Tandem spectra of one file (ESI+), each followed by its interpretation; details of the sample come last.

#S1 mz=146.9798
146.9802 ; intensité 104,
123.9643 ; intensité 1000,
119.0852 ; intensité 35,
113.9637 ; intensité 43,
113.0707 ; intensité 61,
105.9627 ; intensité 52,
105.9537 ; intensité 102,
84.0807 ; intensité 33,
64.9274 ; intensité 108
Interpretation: Reads as inorganic or metal-containing ion. (p = 0.80). RT = 216 s

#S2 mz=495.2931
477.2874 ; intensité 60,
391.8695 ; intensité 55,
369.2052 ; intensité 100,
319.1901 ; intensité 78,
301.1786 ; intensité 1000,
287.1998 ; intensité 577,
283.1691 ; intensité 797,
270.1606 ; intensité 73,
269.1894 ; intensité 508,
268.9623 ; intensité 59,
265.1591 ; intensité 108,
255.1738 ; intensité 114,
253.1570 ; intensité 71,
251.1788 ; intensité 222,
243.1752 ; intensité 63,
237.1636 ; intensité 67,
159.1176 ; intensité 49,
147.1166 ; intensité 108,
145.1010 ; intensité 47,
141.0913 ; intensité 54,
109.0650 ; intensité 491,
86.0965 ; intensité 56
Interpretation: Likely formula C27H42O8 ([M+H]+, ion C27H43O8+). (p = 0.74). RT = 217 s.
Assigned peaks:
  109.0650 C7H9O+
  141.0913 C8H13O2+
  145.1010 C11H13+
  147.1166 C11H15+
  159.1176 C12H15+
  237.1636 C18H21+
  243.1752 C17H23O+
  251.1788 C19H23+
  255.1738 C18H23O+
  265.1591 C19H21O+
  269.1894 C19H25O+
  287.1998 C19H27O2+
  301.1786 C19H25O3+
  319.1901 C19H27O4+

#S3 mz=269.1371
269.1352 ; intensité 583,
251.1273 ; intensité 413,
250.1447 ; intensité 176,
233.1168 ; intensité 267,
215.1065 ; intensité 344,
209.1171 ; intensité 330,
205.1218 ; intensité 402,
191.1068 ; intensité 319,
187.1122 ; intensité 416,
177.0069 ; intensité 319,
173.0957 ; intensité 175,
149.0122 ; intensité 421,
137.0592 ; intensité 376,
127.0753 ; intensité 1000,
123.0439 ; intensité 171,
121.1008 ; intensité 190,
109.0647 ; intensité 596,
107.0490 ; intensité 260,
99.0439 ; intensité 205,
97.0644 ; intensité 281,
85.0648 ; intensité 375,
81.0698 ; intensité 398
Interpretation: Precursor loses H2O to 251.1273, 3 H2O to 215.1065, C2H4O2 to 209.1171, CH2O2 + H2O to 205.1218. Low-mass fragments fit 127.0753 C7H11O2+, 123.0439 C7H7O2+, 121.1008 C9H13+, 109.0647 C7H9O+, 107.0490 C7H7O+, 99.0439 C5H7O2+, 85.0648 C5H9O+, 81.0698 C6H9+. RT = 217 s

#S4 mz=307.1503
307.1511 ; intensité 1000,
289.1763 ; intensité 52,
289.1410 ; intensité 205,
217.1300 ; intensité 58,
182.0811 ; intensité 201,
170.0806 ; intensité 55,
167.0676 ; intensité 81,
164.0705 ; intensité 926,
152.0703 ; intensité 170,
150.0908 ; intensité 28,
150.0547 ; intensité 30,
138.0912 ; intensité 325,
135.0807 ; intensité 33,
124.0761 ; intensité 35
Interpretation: Tentative composition C15H24NaO5+. Another ion of the same compound would help confirm this. Some main peaks are unassigned, so the spectrum may be mixed. RT = 214 s

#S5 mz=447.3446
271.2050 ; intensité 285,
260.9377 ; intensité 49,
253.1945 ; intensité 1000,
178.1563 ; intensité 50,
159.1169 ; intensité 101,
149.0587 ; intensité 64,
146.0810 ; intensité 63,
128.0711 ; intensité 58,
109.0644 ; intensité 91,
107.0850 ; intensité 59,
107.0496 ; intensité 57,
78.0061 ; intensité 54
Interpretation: Tentative composition C28H47O4+. Some main peaks are unassigned, so the spectrum may be mixed. RT = 219 s

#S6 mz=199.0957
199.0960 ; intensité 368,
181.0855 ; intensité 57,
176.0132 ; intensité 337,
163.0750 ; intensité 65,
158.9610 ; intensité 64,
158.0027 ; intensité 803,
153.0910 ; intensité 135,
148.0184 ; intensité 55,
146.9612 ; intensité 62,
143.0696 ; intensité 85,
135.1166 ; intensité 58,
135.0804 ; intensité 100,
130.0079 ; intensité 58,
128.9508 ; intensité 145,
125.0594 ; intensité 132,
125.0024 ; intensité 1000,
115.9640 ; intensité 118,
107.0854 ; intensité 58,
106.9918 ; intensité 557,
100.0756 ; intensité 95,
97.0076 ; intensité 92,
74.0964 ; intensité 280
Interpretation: Tentative composition C10H15O4+. Another ion of the same compound would help confirm this. Some main peaks are unassigned, so the spectrum may be mixed. RT = 215 s

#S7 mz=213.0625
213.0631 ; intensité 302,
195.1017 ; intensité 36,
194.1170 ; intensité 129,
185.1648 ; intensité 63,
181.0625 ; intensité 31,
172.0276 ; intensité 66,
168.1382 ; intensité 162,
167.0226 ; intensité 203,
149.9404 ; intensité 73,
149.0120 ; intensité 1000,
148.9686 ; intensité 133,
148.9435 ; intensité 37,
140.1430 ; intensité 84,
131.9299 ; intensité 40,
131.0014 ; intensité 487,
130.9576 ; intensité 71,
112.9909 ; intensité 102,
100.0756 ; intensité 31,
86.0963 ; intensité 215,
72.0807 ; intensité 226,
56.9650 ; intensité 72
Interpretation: Low-mass fragments fit 72.0807 C4H10N+. RT = 216 s

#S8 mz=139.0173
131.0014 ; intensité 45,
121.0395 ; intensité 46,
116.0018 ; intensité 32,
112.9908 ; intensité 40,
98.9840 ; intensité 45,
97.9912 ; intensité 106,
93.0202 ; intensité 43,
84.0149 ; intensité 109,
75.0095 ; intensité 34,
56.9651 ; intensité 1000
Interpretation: Probably not a sample metabolite as such: calcium adduct ion, CaC4H7N2O+. (p = 0.92). RT = 213 s

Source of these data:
Organism: Equus quagga boehmi
MS platform: Q Exactive
This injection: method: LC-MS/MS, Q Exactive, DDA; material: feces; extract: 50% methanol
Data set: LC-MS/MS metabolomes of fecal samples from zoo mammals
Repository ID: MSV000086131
